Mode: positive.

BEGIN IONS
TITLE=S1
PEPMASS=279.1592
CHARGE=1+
123.0808 10 C8H11O+
123.1171 13 C9H15+
137.0970 10 C9H13O+
149.0236 100 C8H5O3+
243.0307 8
261.0578 12
END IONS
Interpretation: C16H23O4+; most likely C16H22O4 as [M+H]+. No structure assigned. tR 84.3 min.
Structure candidates for C16H22O4 [M+H]+, most likely first: Dibutyl phthalate, CCCCOC(=O)c1ccccc1C(=O)OCCCC (30%); Diisobutyl phthalate, CC(C)COC(=O)c1ccccc1C(=O)OCC(C)C (7%); MEHP, CCCCC(CC)COC(=O)c1ccccc1C(=O)O (5%); not listed (58%)

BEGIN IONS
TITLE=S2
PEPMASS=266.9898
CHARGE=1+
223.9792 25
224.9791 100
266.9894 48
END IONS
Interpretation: Reads as inorganic or metal-containing ion. tR 84.4 min.

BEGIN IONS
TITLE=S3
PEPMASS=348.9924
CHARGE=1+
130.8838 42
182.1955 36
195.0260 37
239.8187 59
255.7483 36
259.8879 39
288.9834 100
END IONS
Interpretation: Reads as inorganic or metal-containing ion. tR 84.8 min.

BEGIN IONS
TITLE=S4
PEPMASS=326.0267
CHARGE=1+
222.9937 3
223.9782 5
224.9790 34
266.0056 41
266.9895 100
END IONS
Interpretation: Losses from the precursor: C2H4O2 to 266.0056. Candidate ion formulas, none certain: C14H7F3NO5+ 0.35. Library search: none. tR 84.9 min.

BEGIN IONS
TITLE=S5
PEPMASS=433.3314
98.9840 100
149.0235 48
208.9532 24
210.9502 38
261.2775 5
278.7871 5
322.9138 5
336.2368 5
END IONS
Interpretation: Tentative composition C27H45O4+. This scan alone may not settle the call. Much of the strong signal is not assigned to this ion. tR 84.9 min.

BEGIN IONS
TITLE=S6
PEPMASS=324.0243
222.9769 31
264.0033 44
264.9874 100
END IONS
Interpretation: Losses from the precursor: C2H4O2 to 264.0033. Candidate ion formulas, none certain: C8H16KNO8P+ 0.44. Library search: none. tR 85.2 min.

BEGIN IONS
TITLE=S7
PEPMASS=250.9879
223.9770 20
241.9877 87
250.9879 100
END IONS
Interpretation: Reads as inorganic or metal-containing ion. tR 85.2 min.

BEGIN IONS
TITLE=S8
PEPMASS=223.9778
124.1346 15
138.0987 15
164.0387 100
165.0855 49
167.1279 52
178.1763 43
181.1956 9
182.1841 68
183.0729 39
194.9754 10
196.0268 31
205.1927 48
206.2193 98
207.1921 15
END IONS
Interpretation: Reads as inorganic or metal-containing ion. This scan alone may not settle the call. tR 85.2 min.

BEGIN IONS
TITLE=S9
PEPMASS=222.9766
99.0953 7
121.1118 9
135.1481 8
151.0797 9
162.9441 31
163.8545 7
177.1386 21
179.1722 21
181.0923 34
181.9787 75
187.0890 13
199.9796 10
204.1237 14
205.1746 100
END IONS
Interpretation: Reads as inorganic or metal-containing ion. This scan alone may not settle the call. tR 85.3 min.

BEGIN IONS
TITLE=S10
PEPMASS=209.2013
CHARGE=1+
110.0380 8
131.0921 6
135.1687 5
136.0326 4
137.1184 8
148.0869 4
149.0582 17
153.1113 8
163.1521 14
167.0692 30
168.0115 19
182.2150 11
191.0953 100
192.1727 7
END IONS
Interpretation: Composition C13H25N2+; not identified further. This scan alone may not settle the call. Much of the strong signal is not assigned to this ion. tR 85.4 min.

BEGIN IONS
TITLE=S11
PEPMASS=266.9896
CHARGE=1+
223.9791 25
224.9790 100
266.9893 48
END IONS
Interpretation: Reads as inorganic or metal-containing ion. tR 85.5 min.

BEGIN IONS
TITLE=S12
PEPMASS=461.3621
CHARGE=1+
149.0235 100 C8H5O3+
198.7706 6
222.9768 21
223.9800 10
357.3696 6
365.7665 7
425.3324 6
END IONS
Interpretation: C29H49O4+; most likely C29H48O4 as [M+H]+. No structure assigned. tR 85.8 min.
Structure candidates for C29H48O4 [M+H]+, most likely first: 1-O-decyl 2-O-undecyl benzene-1,2-dicarboxylate, CCCCCCCCCCCOC(=O)c1ccccc1C(=O)OCCCCCCCCCC (15%); 2-henicosoxycarbonylbenzoic acid, CCCCCCCCCCCCCCCCCCCCCOC(=O)c1ccccc1C(=O)O (5%); 1-O-octyl 2-O-tridecyl benzene-1,2-dicarboxylate, CCCCCCCCCCCCCOC(=O)c1ccccc1C(=O)OCCCCCCCC (4%); not listed (76%)

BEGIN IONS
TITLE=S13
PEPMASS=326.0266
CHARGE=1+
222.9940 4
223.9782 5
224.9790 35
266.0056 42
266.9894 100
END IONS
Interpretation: Losses from the precursor: C2H4O2 to 266.0056. Candidate ion formulas, none certain: C14H7F3NO5+ 0.33. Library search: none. tR 85.9 min.

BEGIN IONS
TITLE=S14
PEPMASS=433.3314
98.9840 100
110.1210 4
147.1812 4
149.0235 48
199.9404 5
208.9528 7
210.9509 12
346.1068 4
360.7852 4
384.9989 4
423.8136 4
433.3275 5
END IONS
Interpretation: Tentative composition C27H45O4+. Much of the strong signal is not assigned to this ion. tR 86.0 min.

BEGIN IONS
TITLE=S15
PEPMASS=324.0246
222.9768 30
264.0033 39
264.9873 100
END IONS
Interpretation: Losses from the precursor: C2H4O2 to 264.0033. Candidate ion formulas, none certain: C8H16KNO8P+ 0.71. If right, neutral C8H16NO8P, [M+K]+. Assuming C8H16KNO8P+: fragment formulas: 264.9873 C6H11KO7P+, 264.0033 C6H12KNO6P+, 222.9768 C4H9KO6P+. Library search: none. tR 86.2 min.

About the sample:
Organism or sample type: Homo sapiens
Acquired on: LTQ Orbitrap Velos
Sample metadata: material: primary lung fibroblasts; method: lipidomics LC-MS/MS, positive mode, HSS T3, LTQ Orbitrap Velos; treatment: icMERS-CoV infection; time: 36 h
Data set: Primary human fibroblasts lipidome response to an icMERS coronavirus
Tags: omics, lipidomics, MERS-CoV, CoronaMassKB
